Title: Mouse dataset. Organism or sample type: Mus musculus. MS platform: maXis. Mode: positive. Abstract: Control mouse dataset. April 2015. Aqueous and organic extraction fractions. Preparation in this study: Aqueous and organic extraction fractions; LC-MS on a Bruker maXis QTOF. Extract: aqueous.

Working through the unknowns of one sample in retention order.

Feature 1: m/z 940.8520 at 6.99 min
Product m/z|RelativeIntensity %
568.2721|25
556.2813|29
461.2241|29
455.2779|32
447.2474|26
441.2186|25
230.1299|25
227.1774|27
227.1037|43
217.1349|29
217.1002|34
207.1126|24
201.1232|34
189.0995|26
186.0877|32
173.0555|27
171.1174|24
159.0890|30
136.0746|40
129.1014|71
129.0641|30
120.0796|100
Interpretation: No formula scored well. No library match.

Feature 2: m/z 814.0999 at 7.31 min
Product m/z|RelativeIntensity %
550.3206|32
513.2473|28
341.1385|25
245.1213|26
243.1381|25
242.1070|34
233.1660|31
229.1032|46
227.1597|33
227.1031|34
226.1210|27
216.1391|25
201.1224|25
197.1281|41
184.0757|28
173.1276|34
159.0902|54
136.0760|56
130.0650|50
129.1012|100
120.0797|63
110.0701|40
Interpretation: Fragments with one fitting formula: 136.0760 C8H10NO+, 130.0650 C9H8N+, 120.0797 C8H10N+. Often a marker: 136.0760 (tyrosine immonium), 130.0650 (indole methylene), 120.0797 (phenylalanine immonium); isomers are possible. No formula scored well. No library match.

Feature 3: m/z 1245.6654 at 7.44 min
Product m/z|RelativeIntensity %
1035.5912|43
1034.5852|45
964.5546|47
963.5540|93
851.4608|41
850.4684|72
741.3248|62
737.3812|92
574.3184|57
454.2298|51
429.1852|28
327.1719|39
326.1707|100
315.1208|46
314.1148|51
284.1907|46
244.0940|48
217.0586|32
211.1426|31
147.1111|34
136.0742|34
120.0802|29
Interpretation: Fragments with one fitting formula: 147.1111 C6H15N2O2+, 120.0802 C8H10N+. Often a marker: 120.0802 (phenylalanine immonium); isomers are possible. No formula scored well. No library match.

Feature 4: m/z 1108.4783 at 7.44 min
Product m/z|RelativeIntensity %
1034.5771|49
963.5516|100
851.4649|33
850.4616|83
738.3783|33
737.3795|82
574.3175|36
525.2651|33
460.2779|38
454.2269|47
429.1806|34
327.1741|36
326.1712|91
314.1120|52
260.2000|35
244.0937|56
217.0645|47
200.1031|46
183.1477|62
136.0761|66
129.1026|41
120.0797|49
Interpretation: Fragments with one fitting formula: 136.0761 C8H10NO+, 129.1026 C6H13N2O+. Often a marker: 136.0761 (tyrosine immonium); isomers are possible. No formula scored well. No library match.

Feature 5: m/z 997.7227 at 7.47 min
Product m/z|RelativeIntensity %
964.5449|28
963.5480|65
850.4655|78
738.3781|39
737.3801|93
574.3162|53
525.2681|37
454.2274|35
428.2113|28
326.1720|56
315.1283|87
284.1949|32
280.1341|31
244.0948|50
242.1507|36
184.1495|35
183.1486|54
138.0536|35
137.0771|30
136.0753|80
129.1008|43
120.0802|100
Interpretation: Fragments with one fitting formula: 120.0802 C8H10N+. Often a marker: 120.0802 (phenylalanine immonium); isomers are possible. No formula scored well. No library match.

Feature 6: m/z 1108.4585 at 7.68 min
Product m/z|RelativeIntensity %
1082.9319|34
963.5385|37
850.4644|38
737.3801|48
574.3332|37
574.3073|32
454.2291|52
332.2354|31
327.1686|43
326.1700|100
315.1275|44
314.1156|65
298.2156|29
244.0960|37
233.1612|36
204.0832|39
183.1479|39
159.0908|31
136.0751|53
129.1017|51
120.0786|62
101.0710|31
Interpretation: Fragments with one fitting formula: 159.0908 C10H11N2+, 101.0710 C4H9N2O+. Often a marker: 159.0908 (tryptophan immonium); isomers are possible. No formula scored well. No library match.

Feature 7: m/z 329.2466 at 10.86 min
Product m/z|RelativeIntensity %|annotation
329.2464|100|C22H33O2+ precursor
311.2362|35|C22H31O+ loss of H2O
215.1792|50|C16H23+ loss of C6H10O2
201.1265|29|C14H17O+ loss of C8H16O
187.1454|32|
185.1322|37|C14H17+ loss of C8H16O2
173.1335|97|
171.1165|62|C13H15+ loss of C9H18O2
161.1320|48|C12H17+ loss of C10H16O2
159.1166|53|C12H15+ loss of C10H18O2
157.0989|42|
149.1307|31|C11H17+ loss of C11H16O2
147.1157|64|C11H15+ loss of C11H18O2
145.1012|88|C11H13+ loss of C11H20O2
141.0740|53|
133.1022|74|
131.0846|63|C10H11+ loss of C12H22O2
130.0761|31|C10H10+•
119.0853|80|C9H11+
109.1041|30|
105.0714|60|
93.0679|49|
Interpretation: The ion is C22H33O2+.

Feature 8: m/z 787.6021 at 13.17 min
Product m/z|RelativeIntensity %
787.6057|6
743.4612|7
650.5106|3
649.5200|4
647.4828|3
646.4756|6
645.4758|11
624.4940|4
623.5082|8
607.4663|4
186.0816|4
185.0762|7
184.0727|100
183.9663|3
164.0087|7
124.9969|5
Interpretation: Best ion formula, uncertain: C44H85NO8P+. The selected precursor is its M+1 isotope peak.

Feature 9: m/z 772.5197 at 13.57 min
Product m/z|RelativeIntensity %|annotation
772.5172|49|C43H76NNaO7P+ precursor
770.5435|11|
770.5020|14|
731.4948|15|
730.4732|30|C40H70NNaO7P+ loss of C3H6
729.4725|49|C40H69NNaO7P+•
633.5252|13|
631.4979|27|
629.5341|12|
628.5383|26|
627.5164|17|
612.5891|22|
597.4789|22|
463.2657|12|
463.2232|12|
387.2870|12|
385.2806|16|
371.1107|12|
300.2829|12|
186.1239|12|C11H17NNa+
184.0732|100|
164.0076|37|C2H8NNaO4P+
Interpretation: Best ion formula, uncertain: C43H76NNaO7P+. Class: Glycerophospholipids. Another ion of the same compound would help confirm this.
